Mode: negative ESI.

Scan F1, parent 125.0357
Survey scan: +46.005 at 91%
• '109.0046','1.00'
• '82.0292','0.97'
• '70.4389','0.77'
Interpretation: Mass differences fit HNCO to 82.0292. Ion formula C5H5N2O2-; adduct and structure open. This scan alone may not settle the call. RT = 373 s Energy setting: 40.

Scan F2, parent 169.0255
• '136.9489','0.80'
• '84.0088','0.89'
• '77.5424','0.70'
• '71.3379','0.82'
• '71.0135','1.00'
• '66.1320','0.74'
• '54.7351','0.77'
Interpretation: Ion formula C6H5N2O4-; adduct and structure open. Much of the strong signal is not assigned to this ion. The spectrum may be mixed. RT = 373 s Energy setting: 40.

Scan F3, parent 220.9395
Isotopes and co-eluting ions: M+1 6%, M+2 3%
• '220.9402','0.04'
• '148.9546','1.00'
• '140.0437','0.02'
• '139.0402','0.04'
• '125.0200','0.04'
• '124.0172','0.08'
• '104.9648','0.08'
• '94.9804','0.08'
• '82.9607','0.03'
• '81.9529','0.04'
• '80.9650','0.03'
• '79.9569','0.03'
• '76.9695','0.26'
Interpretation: Reads as inorganic or metal-containing ion. RT = 374 s Energy setting: 40.

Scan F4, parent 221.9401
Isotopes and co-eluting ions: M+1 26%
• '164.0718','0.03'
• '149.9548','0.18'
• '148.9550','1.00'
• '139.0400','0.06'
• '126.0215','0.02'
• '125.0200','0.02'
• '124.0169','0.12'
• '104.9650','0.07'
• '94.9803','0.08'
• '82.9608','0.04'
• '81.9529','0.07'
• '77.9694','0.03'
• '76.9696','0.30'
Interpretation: Reads as inorganic or metal-containing ion. RT = 375 s Energy setting: 40.

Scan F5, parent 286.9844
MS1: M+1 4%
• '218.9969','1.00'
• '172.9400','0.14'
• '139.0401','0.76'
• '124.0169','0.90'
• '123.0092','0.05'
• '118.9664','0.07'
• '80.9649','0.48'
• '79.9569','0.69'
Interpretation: Likely formula C7H8O6S ([M-H+HCOONa]-, ion C8H8NaO8S-). Likely class: Organic sulfuric acids and derivatives. Another ion of the same compound would help confirm this. RT = 376 s Energy setting: 40.

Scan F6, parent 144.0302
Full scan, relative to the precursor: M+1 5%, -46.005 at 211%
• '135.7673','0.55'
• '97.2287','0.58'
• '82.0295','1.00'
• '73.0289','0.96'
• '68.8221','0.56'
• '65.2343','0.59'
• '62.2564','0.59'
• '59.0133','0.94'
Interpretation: Ion formula C5H6NO4-; adduct and structure open. RT = 377 s Energy setting: 40.

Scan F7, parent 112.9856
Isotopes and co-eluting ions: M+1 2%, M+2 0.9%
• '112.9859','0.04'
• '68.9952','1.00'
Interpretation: Mass differences fit CO2 to 68.9952. Likely Trifluoroacetic acid, O=C(O)C(F)(F)F (C2HF3O2, [M-H]-). This scan alone may not settle the call. RT = 378 s Energy setting: 40.
Structure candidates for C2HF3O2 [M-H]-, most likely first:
77% Trifluoroacetic acid, O=C(O)C(F)(F)F
23% none of these

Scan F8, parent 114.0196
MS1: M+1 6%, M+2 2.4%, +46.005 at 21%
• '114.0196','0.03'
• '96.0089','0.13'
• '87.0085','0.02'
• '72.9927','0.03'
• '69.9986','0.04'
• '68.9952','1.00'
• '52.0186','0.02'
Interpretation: Mass differences fit H2O to 96.0089. Likely formula C4H5NO3 ([M-H]-, ion C4H4NO3-). Much of the strong signal is not assigned to this ion. RT = 378 s Energy setting: 40.

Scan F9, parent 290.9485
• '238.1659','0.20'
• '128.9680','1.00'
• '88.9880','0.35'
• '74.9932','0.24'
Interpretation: Reads as inorganic or metal-containing ion. The spectrum may be mixed. RT = 378 s Energy setting: 40.

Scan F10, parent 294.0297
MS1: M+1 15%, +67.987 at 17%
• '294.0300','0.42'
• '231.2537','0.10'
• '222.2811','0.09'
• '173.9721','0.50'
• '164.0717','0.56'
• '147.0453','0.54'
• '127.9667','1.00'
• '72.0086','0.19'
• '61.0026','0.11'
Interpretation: Tentative formulas, best first: C9H14NO6P2- (53% of fragment height). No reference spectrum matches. RT = 379 s Energy setting: 40.

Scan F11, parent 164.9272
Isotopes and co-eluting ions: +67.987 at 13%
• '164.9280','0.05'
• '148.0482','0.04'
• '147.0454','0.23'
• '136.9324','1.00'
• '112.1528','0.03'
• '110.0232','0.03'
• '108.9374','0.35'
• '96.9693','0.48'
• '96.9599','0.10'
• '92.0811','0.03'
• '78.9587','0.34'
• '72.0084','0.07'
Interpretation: Reads as inorganic or metal-containing ion. RT = 380 s Energy setting: 40.

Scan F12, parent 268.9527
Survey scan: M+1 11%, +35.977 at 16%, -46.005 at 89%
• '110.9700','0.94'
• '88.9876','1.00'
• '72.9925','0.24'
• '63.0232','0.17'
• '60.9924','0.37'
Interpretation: Reads as inorganic or metal-containing ion. RT = 382 s Energy setting: 40.

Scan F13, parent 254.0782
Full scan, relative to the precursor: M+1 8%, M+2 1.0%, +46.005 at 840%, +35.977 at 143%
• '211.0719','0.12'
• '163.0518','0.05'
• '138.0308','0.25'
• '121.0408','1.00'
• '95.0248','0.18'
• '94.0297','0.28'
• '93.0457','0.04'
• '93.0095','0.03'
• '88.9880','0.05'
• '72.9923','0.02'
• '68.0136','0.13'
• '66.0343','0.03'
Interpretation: Mass differences fit HNCO to 211.0719. [M-H]- of C10H13N3O5; best candidate, uncertain: 5-Formyl-deoxycytidine, Nc1nc(=O)n(C2CC(O)C(CO)O2)cc1C=O. Likely class: Pyrimidine nucleosides. RT = 383 s Energy setting: 40.
Structure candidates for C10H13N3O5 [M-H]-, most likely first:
59% 5-Formyl-deoxycytidine, Nc1nc(=O)n(C2CC(O)C(CO)O2)cc1C=O
41% none of these

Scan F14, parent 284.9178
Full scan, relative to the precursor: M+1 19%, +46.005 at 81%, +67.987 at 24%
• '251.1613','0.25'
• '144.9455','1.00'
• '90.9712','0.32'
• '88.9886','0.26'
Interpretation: Reads as inorganic or metal-containing ion. This scan alone may not settle the call. RT = 383 s Energy setting: 40.

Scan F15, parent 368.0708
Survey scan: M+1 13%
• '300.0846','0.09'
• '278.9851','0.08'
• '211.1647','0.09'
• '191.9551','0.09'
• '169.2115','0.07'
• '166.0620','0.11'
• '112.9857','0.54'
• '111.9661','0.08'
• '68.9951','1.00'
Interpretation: [M+CF3COO]- of C10H13N3O5; best candidate, uncertain: 5-Formyl-deoxycytidine, Nc1nc(=O)n(C2CC(O)C(CO)O2)cc1C=O. Another ion of the same compound would help confirm this. RT = 384 s Energy setting: 40.

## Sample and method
Organism or sample type: Canis lupus familiaris
Acquired on: Thermo Q Exactive Orbitrap
Preparation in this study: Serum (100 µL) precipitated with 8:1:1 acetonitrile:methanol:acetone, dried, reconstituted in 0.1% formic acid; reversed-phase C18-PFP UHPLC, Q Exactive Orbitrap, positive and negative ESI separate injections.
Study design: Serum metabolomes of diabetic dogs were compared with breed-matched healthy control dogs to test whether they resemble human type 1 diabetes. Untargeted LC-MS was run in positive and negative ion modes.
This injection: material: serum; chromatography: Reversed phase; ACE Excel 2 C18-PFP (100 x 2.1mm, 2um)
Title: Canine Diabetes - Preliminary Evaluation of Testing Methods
